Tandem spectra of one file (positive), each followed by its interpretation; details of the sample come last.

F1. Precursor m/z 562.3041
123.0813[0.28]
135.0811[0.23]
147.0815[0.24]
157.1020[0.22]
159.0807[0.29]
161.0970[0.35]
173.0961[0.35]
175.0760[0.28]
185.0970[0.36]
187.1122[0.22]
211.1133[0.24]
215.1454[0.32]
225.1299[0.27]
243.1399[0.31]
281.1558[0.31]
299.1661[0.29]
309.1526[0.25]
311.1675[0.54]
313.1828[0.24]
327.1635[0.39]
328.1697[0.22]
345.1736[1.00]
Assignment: No confident formula. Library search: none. RT = 6.9 min

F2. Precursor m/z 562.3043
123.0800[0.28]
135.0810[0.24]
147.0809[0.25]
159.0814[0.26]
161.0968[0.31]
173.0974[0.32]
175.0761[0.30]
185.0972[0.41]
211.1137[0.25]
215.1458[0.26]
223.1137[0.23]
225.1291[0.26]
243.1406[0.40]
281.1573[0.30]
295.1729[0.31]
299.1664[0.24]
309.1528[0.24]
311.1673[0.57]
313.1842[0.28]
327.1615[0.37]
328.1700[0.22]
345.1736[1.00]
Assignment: Small ions: 123.0800 C8H11O+. No confident formula. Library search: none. RT = 6.9 min

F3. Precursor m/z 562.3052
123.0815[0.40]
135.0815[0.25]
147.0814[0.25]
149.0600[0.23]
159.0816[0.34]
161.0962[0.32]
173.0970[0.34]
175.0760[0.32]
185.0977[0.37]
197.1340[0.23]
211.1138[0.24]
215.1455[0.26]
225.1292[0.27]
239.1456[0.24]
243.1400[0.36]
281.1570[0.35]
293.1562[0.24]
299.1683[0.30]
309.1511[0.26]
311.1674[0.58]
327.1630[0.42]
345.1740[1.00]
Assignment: No confident formula. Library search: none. RT = 7.0 min

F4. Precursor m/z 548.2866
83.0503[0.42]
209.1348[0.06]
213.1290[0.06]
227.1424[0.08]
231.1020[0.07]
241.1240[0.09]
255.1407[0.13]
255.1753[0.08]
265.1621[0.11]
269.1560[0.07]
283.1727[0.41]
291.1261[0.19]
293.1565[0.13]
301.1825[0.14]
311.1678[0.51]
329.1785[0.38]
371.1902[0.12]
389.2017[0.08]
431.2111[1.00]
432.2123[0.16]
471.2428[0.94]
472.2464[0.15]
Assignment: Ion formula C29H42NO9+; adduct and structure open. A better scan would help confirm this. RT = 7.1 min

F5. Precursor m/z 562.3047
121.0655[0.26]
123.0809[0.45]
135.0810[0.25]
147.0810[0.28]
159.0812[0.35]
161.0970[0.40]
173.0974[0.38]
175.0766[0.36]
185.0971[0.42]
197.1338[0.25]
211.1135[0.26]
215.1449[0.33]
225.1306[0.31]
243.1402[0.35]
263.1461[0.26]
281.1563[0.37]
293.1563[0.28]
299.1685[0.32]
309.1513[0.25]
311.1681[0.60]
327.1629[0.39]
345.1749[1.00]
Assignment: Small ions: 123.0809 C8H11O+. No confident formula. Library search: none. RT = 7.0 min

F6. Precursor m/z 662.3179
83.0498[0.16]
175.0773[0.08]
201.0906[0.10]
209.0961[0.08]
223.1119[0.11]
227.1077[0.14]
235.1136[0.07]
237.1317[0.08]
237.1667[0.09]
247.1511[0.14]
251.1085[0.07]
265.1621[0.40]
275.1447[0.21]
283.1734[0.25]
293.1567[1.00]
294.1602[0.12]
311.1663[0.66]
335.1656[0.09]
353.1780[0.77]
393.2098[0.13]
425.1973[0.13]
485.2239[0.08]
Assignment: Ion formula C34H48NO12+; adduct and structure open. RT = 7.1 min

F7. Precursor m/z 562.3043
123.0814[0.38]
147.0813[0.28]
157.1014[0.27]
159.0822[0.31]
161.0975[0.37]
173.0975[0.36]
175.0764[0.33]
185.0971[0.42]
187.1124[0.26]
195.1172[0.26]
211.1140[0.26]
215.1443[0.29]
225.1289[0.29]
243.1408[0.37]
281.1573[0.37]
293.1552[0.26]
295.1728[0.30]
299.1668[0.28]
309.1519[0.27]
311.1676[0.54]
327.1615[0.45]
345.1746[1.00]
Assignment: Small ions: 157.1014 C12H13+. No confident formula. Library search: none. RT = 7.0 min

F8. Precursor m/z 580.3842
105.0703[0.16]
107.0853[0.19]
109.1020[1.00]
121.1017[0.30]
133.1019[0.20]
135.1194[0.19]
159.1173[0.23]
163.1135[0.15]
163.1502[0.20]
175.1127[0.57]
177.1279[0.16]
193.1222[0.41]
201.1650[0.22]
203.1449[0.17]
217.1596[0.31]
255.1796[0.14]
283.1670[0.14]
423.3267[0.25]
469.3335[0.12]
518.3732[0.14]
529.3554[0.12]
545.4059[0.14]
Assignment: Ion formula probably C32H54NO8+. RT = 6.9 min

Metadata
Sample origin: Euphorbia segetalis
MS platform: Maxis II q-TOF
Study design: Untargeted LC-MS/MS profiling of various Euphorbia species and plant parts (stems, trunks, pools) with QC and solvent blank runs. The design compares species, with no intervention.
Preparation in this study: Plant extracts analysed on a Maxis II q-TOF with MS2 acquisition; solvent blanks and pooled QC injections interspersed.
Data set: Various plant parts
Keywords: Euphorbia, LC-MS
MassIVE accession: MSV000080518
